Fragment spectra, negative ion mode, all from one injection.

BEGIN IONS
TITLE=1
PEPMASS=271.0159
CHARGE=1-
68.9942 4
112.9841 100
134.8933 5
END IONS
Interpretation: Reads as inorganic or metal-containing ion. Observed at 1596 s. Energy setting: 21.5.

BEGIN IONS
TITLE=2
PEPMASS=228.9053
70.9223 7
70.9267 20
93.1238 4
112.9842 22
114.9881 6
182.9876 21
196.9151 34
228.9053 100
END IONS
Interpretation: Reads as inorganic or metal-containing ion. Observed at 1592 s. Energy setting: 21.5.

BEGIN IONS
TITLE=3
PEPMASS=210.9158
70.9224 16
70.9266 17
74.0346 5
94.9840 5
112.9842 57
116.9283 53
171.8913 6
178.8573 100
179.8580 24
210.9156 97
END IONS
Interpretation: Reads as inorganic or metal-containing ion. The spectrum may be mixed. Observed at 1592 s. Energy setting: 21.5.

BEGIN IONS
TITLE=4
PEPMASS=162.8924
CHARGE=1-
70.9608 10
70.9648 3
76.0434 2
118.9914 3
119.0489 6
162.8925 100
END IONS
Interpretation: Reads as inorganic or metal-containing ion. This scan alone may not settle the call. Observed at 1595 s. Energy setting: 21.5.

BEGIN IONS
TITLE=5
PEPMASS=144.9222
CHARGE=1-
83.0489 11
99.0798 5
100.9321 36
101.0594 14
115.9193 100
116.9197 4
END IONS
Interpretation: Reads as inorganic or metal-containing ion. Observed at 1591 s. Energy setting: 21.5.

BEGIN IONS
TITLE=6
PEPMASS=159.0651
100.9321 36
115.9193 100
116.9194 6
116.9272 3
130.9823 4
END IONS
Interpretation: Reads as inorganic or metal-containing ion. The spectrum may be mixed. Observed at 1593 s. Energy setting: 21.5.

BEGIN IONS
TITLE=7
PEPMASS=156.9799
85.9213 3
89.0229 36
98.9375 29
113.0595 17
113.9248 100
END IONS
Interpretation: Reads as inorganic or metal-containing ion. The spectrum may be mixed. Observed at 1595 s. Energy setting: 21.5.

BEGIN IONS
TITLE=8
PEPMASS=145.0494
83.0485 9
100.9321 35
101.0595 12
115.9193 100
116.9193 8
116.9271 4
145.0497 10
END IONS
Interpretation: Reads as inorganic or metal-containing ion. The spectrum may be mixed. Observed at 1593 s. Energy setting: 21.5.

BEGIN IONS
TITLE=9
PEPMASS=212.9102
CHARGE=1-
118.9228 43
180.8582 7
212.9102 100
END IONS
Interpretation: Reads as inorganic or metal-containing ion. Observed at 1593 s. Energy setting: 21.5.

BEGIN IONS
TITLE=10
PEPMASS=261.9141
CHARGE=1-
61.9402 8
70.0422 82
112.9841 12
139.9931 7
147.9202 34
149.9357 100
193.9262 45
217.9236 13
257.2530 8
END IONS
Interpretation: Reads as inorganic or metal-containing ion. Observed at 1596 s. Energy setting: 21.5.

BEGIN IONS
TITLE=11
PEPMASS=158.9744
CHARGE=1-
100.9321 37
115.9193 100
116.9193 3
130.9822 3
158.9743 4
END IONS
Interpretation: Reads as inorganic or metal-containing ion. Observed at 1591 s. Energy setting: 21.5.

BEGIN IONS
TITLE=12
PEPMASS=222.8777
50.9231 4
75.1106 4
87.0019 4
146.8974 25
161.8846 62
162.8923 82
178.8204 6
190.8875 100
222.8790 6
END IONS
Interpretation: Reads as inorganic or metal-containing ion. Observed at 1596 s. Energy setting: 21.5.

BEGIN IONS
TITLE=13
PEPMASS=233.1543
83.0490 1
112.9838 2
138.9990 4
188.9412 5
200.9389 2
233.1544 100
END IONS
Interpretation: Reads as inorganic or metal-containing ion. This scan alone may not settle the call. Observed at 1591 s. Energy setting: 21.5.

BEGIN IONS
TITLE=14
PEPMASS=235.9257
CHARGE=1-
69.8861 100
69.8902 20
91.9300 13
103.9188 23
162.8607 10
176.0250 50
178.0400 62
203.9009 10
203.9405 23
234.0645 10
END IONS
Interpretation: Reads as inorganic or metal-containing ion. Observed at 1595 s. Energy setting: 21.5.

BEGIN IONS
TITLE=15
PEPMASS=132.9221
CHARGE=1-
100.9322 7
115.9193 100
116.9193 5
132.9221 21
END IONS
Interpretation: Reads as inorganic or metal-containing ion. This scan alone may not settle the call. Observed at 1595 s. Energy setting: 21.5.

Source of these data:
Sample origin: Solanum lycopersicum
Mass spectrometer: Thermo Q Exactive Plus Orbitrap
Preparation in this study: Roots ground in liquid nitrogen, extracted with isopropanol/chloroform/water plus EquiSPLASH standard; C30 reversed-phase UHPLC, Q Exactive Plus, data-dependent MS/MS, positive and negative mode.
Sample metadata: method: C30 reversed phase, negative mode; treatment: hypoxia (48 h waterlogging); material: roots; strain: Moneymaker; extract: isopropanol/chloroform/methanol lipid extraction
Project: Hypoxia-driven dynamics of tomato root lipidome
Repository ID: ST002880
